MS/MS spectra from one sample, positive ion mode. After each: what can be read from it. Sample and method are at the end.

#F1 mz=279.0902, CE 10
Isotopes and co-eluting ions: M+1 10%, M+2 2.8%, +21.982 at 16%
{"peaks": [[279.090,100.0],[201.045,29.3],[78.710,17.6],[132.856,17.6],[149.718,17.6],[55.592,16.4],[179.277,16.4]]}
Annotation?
Composition C18H16OP+; not identified further. A better scan would help confirm this. tR 2.2 min.

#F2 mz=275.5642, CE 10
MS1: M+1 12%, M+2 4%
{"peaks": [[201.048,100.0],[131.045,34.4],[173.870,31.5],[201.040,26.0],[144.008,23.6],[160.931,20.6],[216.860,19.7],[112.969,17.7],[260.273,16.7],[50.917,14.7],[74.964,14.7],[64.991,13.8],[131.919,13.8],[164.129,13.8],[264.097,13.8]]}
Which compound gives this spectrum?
Likely multiply charged ion. This ion alone may not settle the call. tR 1.6 min.

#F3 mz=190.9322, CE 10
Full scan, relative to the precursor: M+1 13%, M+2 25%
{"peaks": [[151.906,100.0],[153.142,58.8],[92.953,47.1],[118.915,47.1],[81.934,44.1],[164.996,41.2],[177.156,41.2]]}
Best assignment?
Likely inorganic or metal-containing ion. A better scan would help confirm this. tR 2.7 min.

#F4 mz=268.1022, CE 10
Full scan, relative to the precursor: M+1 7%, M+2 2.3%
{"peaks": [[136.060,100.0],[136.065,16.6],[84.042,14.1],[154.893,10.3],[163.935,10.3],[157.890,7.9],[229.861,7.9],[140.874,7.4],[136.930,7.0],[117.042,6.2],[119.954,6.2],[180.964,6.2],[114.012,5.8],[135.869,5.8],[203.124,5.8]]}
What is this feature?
Ion C10H14N5O4+, likely [M+H]+ of C10H13N5O4; structure open. Class: Purine nucleosides. A better scan would help confirm this. tR 1.8 min.
Ranked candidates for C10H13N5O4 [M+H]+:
Adenosine, Nc1ncnc2c1ncn2C1OC(CO)C(O)C1O (0.15)
2-(hydroxymethyl)-5-(2-imino-1H-purin-9-yl)oxolane-3,4-diol, N=c1nc2c(c[nH]1)ncn2C1OC(CO)C(O)C1O (0.03)
2-(6-aminopurin-9-yl)oxane-3,4,5-triol, Nc1ncnc2c1ncn2C1OCC(O)C(O)C1O (0.03)
none of these (0.79)

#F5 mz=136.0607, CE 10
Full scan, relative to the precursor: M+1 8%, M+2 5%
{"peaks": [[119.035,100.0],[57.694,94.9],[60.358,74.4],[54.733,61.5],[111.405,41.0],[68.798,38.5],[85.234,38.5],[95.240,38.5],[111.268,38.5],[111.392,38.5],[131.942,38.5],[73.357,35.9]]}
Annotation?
Composition C5H6N5+; not identified further. Possibly formed in the source. Some main peaks are unassigned, so the spectrum may be mixed. tR 1.8 min.

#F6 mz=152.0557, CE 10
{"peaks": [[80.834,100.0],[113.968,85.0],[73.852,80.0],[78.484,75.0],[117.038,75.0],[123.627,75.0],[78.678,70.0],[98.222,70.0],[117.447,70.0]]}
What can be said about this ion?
Composition C5H6N5O+; not identified further. A better scan would help confirm this. Some main peaks are unassigned, so the spectrum may be mixed. tR 2.0 min.

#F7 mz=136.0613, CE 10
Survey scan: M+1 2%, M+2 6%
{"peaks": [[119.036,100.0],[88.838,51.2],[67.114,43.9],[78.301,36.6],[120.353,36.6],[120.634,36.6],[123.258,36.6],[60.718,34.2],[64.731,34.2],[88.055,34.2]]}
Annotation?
Composition C5H6N5+; not identified further. Possibly formed in the source. Some main peaks are unassigned, so the spectrum may be mixed. tR 1.8 min.

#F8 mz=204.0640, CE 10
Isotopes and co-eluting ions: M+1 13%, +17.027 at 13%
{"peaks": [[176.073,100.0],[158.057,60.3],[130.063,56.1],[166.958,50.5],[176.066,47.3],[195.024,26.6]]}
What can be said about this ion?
Composition C11H10NO3+; not identified further. tR 2.2 min.

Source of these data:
Mass spectrometer: Waters SYNAPT G2-S
